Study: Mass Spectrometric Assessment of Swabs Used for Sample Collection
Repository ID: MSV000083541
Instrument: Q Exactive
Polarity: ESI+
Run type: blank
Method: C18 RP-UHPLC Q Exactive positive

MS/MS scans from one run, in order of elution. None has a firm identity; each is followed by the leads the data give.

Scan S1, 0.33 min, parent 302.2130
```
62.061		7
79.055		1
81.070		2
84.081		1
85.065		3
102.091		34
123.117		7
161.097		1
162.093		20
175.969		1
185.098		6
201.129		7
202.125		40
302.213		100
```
Small ions: 123.117 C9H15+, 102.091 C5H12NO+, 85.065 C5H9O+, 81.070 C6H9+, 62.061 C2H8NO+.

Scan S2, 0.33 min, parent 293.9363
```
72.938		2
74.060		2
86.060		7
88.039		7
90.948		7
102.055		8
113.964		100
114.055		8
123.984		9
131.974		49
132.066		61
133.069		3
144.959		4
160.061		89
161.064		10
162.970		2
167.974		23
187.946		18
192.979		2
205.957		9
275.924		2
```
Small ions: 88.039 C3H6NO2+, 86.060 C4H8NO+.

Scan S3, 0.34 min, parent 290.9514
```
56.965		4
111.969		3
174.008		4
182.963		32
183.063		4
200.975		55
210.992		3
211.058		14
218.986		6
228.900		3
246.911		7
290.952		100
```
Reads as inorganic or metal-containing ion. Confidence 0.80.
